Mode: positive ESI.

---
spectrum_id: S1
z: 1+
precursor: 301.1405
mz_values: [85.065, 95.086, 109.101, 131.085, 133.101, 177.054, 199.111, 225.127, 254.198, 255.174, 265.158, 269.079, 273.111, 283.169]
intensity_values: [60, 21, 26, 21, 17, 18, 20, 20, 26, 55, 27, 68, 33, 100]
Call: Best ion formula, uncertain: C16H22NaO4+. A better scan would help confirm this. Observed at 508 s.

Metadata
Listed for the study as a whole: Bacteria, Fungi
Acquired on: Q Exactive Plus
Material: building material coupon swab
Setting: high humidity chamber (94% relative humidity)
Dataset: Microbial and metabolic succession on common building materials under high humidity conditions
